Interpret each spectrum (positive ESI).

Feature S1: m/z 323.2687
++++ (over 60%)	323.2704 [C19H35N2O2+ (precursor)]
++ (5 to 25%)	114.0916 [C6H12NO+], 192.1744 [C13H22N+ (C6H13NO2 lost)], 238.0434, 305.2609
+ (up to 5%)	68.9065, 70.0659 [C4H8N+], 72.0452 [C3H6NO+], 72.0815 [C4H10N+], 84.0816 [C5H10N+], 86.0971 [C5H12N+], 96.0812 [C6H10N+], 135.1169 [C10H15+ (C9H20N2O2 lost)], 175.1485 [C13H19+ (C6H16N2O2 lost)], 180.1222, 183.1503 [C10H19N2O+ (C9H16O lost)], 195.1489 [C11H19N2O+ (C8H16O lost)], 207.1141, 210.1860 [C13H24NO+ (C6H11NO lost)], 264.1885, 277.1340, 300.0641
What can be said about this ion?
Tentative composition C19H35N2O2+. Confidence 0.76. RT 477 s.

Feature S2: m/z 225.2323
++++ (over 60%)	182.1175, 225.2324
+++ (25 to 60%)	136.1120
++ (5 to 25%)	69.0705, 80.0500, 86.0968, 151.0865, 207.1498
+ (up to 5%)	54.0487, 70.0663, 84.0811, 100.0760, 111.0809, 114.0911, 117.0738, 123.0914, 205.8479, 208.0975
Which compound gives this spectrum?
Fragments with one fitting formula: 86.0968 C5H12N+, 69.0705 C5H9+. RT 469 s.

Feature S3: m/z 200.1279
++++ (over 60%)	147.1168, 182.1175 [C10H16NO2+ (H2O lost)], 200.1280 [C10H18NO3+ (precursor)]
+++ (25 to 60%)	72.0814 [C4H10N+ (C6H8O3 lost)], 81.0703 [C6H9+ (C4H9NO3 lost)], 122.0967 [C8H12N+ (C2H6O3 lost)], 123.1169 [C9H15+ (CH3NO3 lost)], 128.0707 [C6H10NO2+ (C4H8O lost)], 164.1069 [C10H14NO+ (2 H2O lost)], 165.1274
++ (5 to 25%)	55.0552 [C4H7+ (C6H11NO3 lost)], 69.0708 [C5H9+ (C5H9NO3 lost)], 70.0660 [C4H8N+ (C6H10O3 lost)], 71.0739, 84.0815 [C5H10N+ (C5H8O3 lost)], 91.0547 [C7H7+ (C3H11NO3 lost)], 105.0707 [C8H9+ (C2H9NO3 lost)], 110.0607 [C6H8NO+ (C4H10O2 lost)], 112.0763 [C6H10NO+ (C4H8O2 lost)], 121.1017 [C9H13+ (CH5NO3 lost)], 129.0554 [C6H9O3+ (C4H9N lost)], 136.1123 [C9H14N+ (CH2O2 + H2O lost)], 140.0706 [C7H10NO2+ (C3H8O lost)], 144.0452, 157.1340, 172.0764, 182.1550, 183.1375
Identity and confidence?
Ion C10H18NO3+, likely [M+H]+ of C10H17NO3; structure open. Confidence 0.72. RT 477 s.

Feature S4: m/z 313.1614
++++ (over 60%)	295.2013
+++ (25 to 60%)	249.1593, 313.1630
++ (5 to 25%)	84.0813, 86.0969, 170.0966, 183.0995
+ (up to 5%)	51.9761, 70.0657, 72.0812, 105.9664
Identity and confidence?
Fragments with one fitting formula: 86.0969 C5H12N+, 84.0813 C5H10N+. RT 469 s.

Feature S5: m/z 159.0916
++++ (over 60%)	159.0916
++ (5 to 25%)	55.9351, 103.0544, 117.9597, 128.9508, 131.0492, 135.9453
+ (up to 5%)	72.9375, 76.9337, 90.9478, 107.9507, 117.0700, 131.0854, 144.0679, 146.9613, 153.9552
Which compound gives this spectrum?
Composition C10H11N2+; not identified further. Another ion of the same compound would help confirm this. RT 480 s.

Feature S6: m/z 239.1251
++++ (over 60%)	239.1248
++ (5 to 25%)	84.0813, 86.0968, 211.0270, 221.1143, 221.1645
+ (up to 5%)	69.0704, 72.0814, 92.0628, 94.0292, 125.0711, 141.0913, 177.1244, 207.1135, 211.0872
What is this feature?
Neutral losses: H2O to 221.1143. Fragments with one fitting formula: 141.0913 C8H13O2+, 72.0814 C4H10N+, 69.0704 C5H9+. RT 476 s.

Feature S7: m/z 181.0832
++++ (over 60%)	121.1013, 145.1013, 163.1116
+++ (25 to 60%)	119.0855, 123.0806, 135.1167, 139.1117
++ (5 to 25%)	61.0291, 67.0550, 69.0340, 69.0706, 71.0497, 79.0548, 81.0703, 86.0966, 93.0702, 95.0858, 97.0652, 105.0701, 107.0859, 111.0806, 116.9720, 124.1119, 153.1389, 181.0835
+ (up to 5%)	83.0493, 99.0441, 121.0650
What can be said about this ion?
Tentative composition C8H14NaO3+. This spectrum alone may not be enough to confirm it. Some main peaks are unassigned, so the spectrum may be mixed. RT 470 s.

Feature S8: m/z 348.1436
++++ (over 60%)	136.0757 [C8H10NO+], 218.0812 [C12H12NO3+ (C6H10O3 lost)]
++ (5 to 25%)	55.0550 [C4H7+], 100.0396 [C4H6NO2+], 101.0237 [C4H5O3+], 113.0599 [C6H9O2+], 119.0492 [C8H7O+], 190.1225 [C12H16NO+ (C6H6O5 lost)], 200.0705 [C12H10NO2+ (C6H12O4 lost)], 236.0915 [C12H14NO4+ (C6H8O2 lost)]
+ (up to 5%)	55.0185, 67.0549, 70.0658, 83.0496 [C5H7O+], 85.0653, 86.0968, 92.0363, 95.0493, 107.0494, 163.1229, 173.0595, 173.0966, 174.1277, 190.0863 [C11H12NO2+ (C7H10O4 lost)], 249.1226, 290.1381, 330.1769, 348.1387
What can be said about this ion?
Tentative composition C18H22NO6+. Confidence 0.87. RT 482 s.

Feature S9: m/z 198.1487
++++ (over 60%)	121.1013 [C9H13+ (C2H7NO2 lost)], 163.1116 [C11H15O+ (H2O + NH3 lost)]
+++ (25 to 60%)	95.0859 [C7H11+ (C4H9NO2 lost)], 135.1169 [C10H15+ (CH5NO2 lost)], 139.1117 [C9H15O+ (C2H5NO lost)], 145.1012 [C11H13+ (2 H2O + NH3 lost)], 181.1222 [C11H17O2+ (NH3 lost)]
++ (5 to 25%)	71.0497 [C4H7O+ (C7H13NO lost)], 81.0704 [C6H9+ (C5H11NO2 lost)], 93.0704 [C7H9+ (C4H11NO2 lost)], 97.0651 [C6H9O+ (C5H11NO lost)], 105.0702 [C8H9+ (C3H11NO2 lost)], 107.0858 [C8H11+ (C3H9NO2 lost)], 119.0857 [C9H11+ (C2H9NO2 lost)], 123.0806 [C8H11O+ (C3H9NO lost)], 180.1380 [C11H18NO+ (H2O lost)], 198.1488 [C11H20NO2+ (precursor)]
+ (up to 5%)	61.0291, 67.0549, 69.0341 [C4H5O+ (C7H15NO lost)], 69.0705 [C5H9+ (C6H11NO2 lost)], 79.0548, 83.0497, 85.0288, 99.0444, 111.0808, 137.1324 [C10H17+ (CH3NO2 lost)], 153.1277 [C10H17O+ (CH3NO lost)]
Identity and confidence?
Tentative composition C11H20NO2+. Confidence 0.90. RT 472 s.

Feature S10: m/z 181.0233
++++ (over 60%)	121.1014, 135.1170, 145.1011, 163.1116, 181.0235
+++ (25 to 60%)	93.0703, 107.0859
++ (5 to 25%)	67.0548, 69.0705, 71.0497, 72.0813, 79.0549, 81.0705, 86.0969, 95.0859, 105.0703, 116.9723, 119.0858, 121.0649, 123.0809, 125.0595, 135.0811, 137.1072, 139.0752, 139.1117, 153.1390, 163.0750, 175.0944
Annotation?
No annotation. RT 477 s.

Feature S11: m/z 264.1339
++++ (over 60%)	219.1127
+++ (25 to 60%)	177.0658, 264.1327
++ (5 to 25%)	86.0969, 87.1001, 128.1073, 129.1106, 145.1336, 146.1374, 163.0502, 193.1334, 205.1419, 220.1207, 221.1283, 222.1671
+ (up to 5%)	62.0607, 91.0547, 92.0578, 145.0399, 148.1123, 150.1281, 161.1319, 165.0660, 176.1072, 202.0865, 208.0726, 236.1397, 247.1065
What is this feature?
Neutral losses: HNCO to 221.1283, CH3NO to 219.1127. Fragments with one fitting formula: 163.0502 C8H7N2O2+, 145.1336 C7H17N2O+, 128.1073 C7H14NO+, 86.0969 C5H12N+. RT 469 s.

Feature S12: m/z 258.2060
++++ (over 60%)	62.0608 [C2H8NO+ (C12H20O2 lost)]
++ (5 to 25%)	81.0704 [C6H9+ (C8H19NO3 lost)], 88.0398 [C3H6NO2+ (C11H22O lost)], 95.0859 [C7H11+ (C7H17NO3 lost)], 109.0763, 133.1012 [C10H13+ (C4H15NO3 lost)], 179.1066, 222.1493, 240.1594, 240.1954
+ (up to 5%)	55.0550, 67.0549, 69.0705, 70.0294, 83.0862, 84.0814, 86.0607, 86.0969 [C5H12N+ (C9H16O3 lost)], 105.0705, 119.0857 [C9H11+ (C5H17NO3 lost)], 135.1174, 137.1328, 151.1120, 161.0961, 161.1323 [C12H17+ (C2H11NO3 lost)], 222.1850 [C14H24NO+ (2 H2O lost)], 223.1705, 258.2066 [C14H28NO3+ (precursor)]
What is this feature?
Tentatively the lipid NAE 12:1;O (C14H27NO3, [M+H]+). Confidence 0.58. RT 471 s.

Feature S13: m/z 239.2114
++++ (over 60%)	221.1648
+++ (25 to 60%)	84.0812 [C5H10N+ (C9H17NO lost)], 86.0968 [C5H12N+ (C9H15NO lost)], 179.1541 [C11H19N2+ (C3H8O lost)]
++ (5 to 25%)	166.1224 [C10H16NO+ (C4H11N lost)], 221.0746, 221.2010 [C14H25N2+ (H2O lost)], 222.1851 [C14H24NO+ (NH3 lost)], 239.2102 [C14H27N2O+ (precursor)]
+ (up to 5%)	55.0547, 69.0706, 70.0656, 76.8832, 85.0654, 94.0296, 138.0550, 140.0711, 141.9167, 153.1268, 156.1386, 193.0801, 197.1280, 207.1136, 221.1324
What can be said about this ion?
Tentative composition C14H27N2O+. Confidence 0.70. RT 470 s.

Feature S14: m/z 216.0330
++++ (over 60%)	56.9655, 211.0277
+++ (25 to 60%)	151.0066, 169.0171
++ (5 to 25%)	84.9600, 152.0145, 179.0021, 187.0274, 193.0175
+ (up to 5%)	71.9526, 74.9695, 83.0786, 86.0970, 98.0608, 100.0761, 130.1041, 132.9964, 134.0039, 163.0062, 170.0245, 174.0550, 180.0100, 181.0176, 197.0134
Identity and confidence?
Reads as calcium adduct ion (CaC10H10NO2+). Confidence 0.55. RT 476 s.

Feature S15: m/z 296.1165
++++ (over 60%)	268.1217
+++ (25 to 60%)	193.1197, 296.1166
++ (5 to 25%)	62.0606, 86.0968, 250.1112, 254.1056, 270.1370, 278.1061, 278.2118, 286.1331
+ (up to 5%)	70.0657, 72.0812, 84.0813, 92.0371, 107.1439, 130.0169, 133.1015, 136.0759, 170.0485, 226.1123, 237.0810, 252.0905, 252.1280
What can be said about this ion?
Neutral losses: CO to 268.1217, CH2O2 to 250.1112. Fragments with one fitting formula: 86.0968 C5H12N+, 62.0606 C2H8NO+. RT 482 s.

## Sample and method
Sample origin: Caenorhabditis elegans
MS platform: Q Exactive HF
Run details: method: MS2 acquisition: top5; genotype: wild type (N2); material: spent medium (exo-metabolome)
Data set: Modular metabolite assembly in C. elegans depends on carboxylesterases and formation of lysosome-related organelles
